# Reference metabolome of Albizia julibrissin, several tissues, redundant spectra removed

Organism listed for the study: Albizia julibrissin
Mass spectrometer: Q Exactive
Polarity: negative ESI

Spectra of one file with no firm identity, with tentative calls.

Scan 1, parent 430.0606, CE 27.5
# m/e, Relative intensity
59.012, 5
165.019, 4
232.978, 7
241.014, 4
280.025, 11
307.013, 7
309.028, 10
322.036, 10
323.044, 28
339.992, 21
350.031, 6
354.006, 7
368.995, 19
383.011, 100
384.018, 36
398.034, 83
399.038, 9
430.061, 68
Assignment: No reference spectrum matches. Candidate ion formulas, none certain: C20H16NO8S- (81% of fragment height). Precursor loses CH4O to 398.034.

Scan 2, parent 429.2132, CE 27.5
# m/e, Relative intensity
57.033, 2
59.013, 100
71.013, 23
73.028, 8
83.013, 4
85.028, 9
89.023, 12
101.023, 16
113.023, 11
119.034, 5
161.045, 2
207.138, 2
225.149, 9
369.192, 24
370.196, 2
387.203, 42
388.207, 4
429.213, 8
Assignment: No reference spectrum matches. No formula scored well. Precursor loses C2H2O to 387.203, C2H4O2 to 369.192.

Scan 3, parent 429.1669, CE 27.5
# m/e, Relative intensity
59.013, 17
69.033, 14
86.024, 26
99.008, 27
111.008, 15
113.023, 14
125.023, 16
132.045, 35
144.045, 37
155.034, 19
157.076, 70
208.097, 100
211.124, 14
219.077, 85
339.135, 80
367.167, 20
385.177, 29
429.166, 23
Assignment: Best ion formula, uncertain: C22H25N2O7-.
Peaks: 429.166 C22H25N2O7- precursor; 385.177 C21H25N2O5-; 367.167 C21H23N2O4-; 339.135 C19H19N2O4-; 219.077 C11H11N2O3-; 211.124 C14H15N2-; 208.097 C11H14NO3-; 157.076 C10H9N2-; 155.034 C7H7O4-

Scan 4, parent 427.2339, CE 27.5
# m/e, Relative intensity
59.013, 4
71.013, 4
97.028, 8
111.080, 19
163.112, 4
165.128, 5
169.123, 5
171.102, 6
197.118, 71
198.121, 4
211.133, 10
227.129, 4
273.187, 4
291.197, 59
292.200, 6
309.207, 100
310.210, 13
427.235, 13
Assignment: C22H35O8-; most likely C22H36O8 as [M-H]-. No structure assigned.
Peaks: 427.235 C22H35O8- precursor; 309.207 C18H29O4-; 291.197 C18H27O3-; 211.133 C12H19O3-; 197.118 C11H17O3-; 171.102 C9H15O3-; 169.123 C10H17O2-; 165.128 C11H17O-

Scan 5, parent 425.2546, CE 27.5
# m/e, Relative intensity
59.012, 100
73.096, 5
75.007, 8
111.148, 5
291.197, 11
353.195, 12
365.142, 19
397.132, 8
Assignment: Best ion formula, uncertain: C23H37O7-.

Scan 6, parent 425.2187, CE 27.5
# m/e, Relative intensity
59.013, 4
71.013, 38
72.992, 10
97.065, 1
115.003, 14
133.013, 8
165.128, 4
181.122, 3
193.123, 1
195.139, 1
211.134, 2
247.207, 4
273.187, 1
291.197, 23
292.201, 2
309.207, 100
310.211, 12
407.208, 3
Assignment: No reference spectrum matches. Candidate ion formulas, none certain: C23H29N4O4- (79% of fragment height).

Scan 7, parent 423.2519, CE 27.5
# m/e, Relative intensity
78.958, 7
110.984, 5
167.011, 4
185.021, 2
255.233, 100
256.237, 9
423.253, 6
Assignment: Tentatively CCCCCCCCCCCCCCCC(=O)OCC(O)COP(=O)(O)OC or a related isomer (C20H41O7P, [M-H]-).
Structure candidates for C20H41O7P [M-H]-, most likely first: CCCCCCCCCCCCCCCC(=O)OCC(O)COP(=O)(O)OC 0.56; CCCCCCCCCCCCCCCC(=O)OC(CO)COP(=O)(O)OC (in silico) 0.04; (2-methoxy-3-phosphonooxypropyl) hexadecanoate, CCCCCCCCCCCCCCCC(=O)OCC(COP(=O)(O)O)OC 0.04; something else 0.36
Peaks: 423.253 C20H40O7P- precursor; 255.233 C16H31O2-

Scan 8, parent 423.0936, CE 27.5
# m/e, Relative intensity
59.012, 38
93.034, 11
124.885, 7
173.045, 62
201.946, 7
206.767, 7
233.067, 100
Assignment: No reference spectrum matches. No formula scored well.
